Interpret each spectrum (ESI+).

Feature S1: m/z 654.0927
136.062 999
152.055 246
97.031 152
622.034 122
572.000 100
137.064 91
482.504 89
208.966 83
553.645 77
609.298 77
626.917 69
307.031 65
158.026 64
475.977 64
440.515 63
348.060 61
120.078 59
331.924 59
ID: Tentative composition C19H26N7O15P2+. Retention 1000 s.
Peaks: 120.078 C3H10N3O2+
Structure candidates for C19H25N7O15P2 [M+H]+, most likely first: Nc1ncnc2c1ncn2C1OC(CO)C(OP(=O)(O)OCC2OC(n3ccc(=O)[nH]c3=O)C(O)C2OP(=O)(O)O)C1O (21%) | Nc1ncnc2c1ncn2C1OC(COP(=O)(OCC2OC(n3ccc(=O)[nH]c3=O)C(O)C2O)OP(=O)(O)O)C(O)C1O (7%) | Nc1ncnc2c1ncn2C1OC(COP(=O)(O)O)C(O)C1OP(=O)(O)OCC1OC(n2ccc(=O)[nH]c2=O)C(O)C1O (5%) | not listed (67%)

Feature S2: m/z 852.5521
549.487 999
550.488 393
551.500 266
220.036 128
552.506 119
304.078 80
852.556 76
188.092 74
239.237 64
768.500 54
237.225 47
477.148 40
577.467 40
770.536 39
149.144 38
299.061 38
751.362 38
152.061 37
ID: Tentatively the lipid PI 34:2 (C43H79O13P, [M+NH4]+). A better scan would help confirm this. Retention 1156 s.
Peaks: 188.092 C8H14NO4+ | 220.036 C7H11NO5P+ | 239.237 C16H31O+ | 549.487 C35H65O4+ | 768.500 C38H75NO12P+ loss of C5H8O | 852.556 precursor

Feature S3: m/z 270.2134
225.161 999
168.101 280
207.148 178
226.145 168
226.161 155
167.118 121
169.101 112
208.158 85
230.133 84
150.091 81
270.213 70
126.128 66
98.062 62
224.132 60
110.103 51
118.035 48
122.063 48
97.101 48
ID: No confident match or formula. Retention 840 s.

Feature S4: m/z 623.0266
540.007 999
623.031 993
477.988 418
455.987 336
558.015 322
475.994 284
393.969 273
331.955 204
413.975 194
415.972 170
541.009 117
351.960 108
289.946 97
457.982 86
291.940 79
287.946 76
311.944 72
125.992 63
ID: Reads as inorganic or metal-containing ion. Retention 865 s.

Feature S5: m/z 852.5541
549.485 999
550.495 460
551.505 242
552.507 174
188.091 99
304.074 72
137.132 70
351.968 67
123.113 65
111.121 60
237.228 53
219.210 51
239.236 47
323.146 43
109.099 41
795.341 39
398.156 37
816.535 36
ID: Tentative composition C43H83NO13P+. A better scan would help confirm this. Retention 1154 s.
Peaks: 109.099 C8H13+ | 137.132 C10H17+ | 188.091 C8H14NO4+ | 219.210 C16H27+ | 239.236 C16H31O+ | 550.495 C31H69NO4P+ | 551.505 C35H67O4+

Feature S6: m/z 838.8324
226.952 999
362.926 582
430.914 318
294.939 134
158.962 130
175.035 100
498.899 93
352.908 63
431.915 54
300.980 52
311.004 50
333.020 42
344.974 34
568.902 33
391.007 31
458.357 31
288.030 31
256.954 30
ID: Probably not a sample metabolite as such: salt cluster ion, C9H8O17F12P2Na7+. Retention 855 s.

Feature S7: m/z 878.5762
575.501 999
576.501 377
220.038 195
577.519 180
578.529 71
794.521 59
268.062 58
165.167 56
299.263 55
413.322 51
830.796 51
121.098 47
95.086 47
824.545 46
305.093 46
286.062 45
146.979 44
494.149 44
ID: Tentative composition C45H85NO13P+. Class: Glycerophospholipids. Retention 1146 s.
Peaks: 95.086 C7H11+ | 268.062 C15H10NO4+ | 576.501 C36H66NO4+ | 577.519 C37H69O4+ | 578.529 C33H73NO4P+ | 794.521 C40H77NO12P+ loss of C5H8O | 824.545 C45H79NO10P+ loss of 3 H2O

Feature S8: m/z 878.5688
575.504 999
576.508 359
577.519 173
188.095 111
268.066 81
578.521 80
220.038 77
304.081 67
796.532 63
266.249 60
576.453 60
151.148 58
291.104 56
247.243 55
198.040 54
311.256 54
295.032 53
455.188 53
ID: Tentative composition C45H85NO13P+. A better scan would help confirm this. Retention 1143 s.
Peaks: 151.148 C11H19+ | 198.040 C8H8NO5+ | 247.243 C18H31+ | 266.249 C17H32NO+ | 268.066 C8H14NO9+ | 311.256 C19H35O3+ | 575.504 C37H67O4+ | 577.519 C37H69O4+ | 796.532 C40H79NO12P+ loss of C5H6O

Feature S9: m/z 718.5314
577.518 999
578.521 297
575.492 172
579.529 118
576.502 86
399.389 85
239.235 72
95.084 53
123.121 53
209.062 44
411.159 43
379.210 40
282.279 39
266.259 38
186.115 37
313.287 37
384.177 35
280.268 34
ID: Tentative composition C39H77NO8P+. Class: Glycerophospholipids. Retention 1128 s.
Peaks: 95.084 C7H11+ | 209.062 C14H9O2+ | 239.235 C16H31O+ | 576.502 C36H66NO4+ | 577.518 C37H69O4+

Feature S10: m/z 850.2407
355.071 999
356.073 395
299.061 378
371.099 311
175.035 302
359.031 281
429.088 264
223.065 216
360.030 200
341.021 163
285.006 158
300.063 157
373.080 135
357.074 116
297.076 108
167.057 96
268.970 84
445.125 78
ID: Reads as siloxane background ion. Retention 843 s.

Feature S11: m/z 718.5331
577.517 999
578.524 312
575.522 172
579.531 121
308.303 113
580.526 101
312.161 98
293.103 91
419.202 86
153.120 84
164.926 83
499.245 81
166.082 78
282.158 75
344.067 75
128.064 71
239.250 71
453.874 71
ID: C39H77NO8P+; most likely C39H76NO8P as [M+H]+. No structure assigned. Class: Glycerophospholipids. Retention 1121 s.
Peaks: 312.161 C19H22NO3+ | 577.517 C37H69O4+ | 578.524 C33H73NO4P+

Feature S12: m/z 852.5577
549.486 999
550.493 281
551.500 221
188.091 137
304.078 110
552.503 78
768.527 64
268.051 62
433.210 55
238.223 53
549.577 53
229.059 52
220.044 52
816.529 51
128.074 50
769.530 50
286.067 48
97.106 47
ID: Tentative composition C43H83NO13P+. A better scan would help confirm this. Retention 1150 s.
Peaks: 188.091 C8H14NO4+ | 220.044 C7H10NO7+ | 550.493 C31H69NO4P+ | 816.529 C43H79NO11P+ loss of 2 H2O

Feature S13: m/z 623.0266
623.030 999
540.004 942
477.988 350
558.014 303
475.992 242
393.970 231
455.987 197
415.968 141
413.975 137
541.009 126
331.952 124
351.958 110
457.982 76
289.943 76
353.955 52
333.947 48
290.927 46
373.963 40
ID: Reads as inorganic or metal-containing ion. Retention 1118 s.

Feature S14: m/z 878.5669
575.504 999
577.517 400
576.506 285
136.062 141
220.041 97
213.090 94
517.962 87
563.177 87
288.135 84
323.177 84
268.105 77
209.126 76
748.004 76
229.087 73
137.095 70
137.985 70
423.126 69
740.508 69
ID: Tentatively the lipid PI 36:3 (C45H81O13P, [M+NH4]+). A better scan would help confirm this. Retention 1137 s.
Peaks: 137.095 C9H13O+ | 229.087 C14H13O3+ | 268.105 C9H18NO8+ | 575.504 C37H67O4+

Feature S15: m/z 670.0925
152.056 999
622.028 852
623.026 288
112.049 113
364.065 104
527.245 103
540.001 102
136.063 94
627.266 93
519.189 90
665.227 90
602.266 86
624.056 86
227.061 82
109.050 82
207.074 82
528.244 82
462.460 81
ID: Tentative composition C19H26N7O16P2+. Retention 979 s.
Peaks: 622.028 C17H18N7O15P2+ loss of C2H8O | 624.056 C17H20N7O15P2+ loss of C2H6O
Structure candidates for C19H25N7O16P2 [M+H]+, most likely first: Nc1nc2c(ncn2C2OC(CO)C(OP(=O)(O)OCC3OC(n4ccc(=O)[nH]c4=O)C(O)C3OP(=O)(O)O)C2O)c(=O)[nH]1 (38%) | Nc1nc2c(ncn2C2OC(COP(=O)(OCC3OC(n4ccc(=O)[nH]c4=O)C(O)C3O)OP(=O)(O)O)C(O)C2O)c(=O)[nH]1 (3%) | Nc1nc2c(ncn2C2OC(COP(=O)(O)O)C(O)C2OP(=O)(O)OCC2OC(n3ccc(=O)[nH]c3=O)C(O)C2O)c(=O)[nH]1 (3%) | not listed (56%)

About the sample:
Organism listed for the study: Colostethus panamansis
Mass spectrometer: maXis
Run details: medium: R2A broth; extract: ethyl acetate; setting: ventral skin
Data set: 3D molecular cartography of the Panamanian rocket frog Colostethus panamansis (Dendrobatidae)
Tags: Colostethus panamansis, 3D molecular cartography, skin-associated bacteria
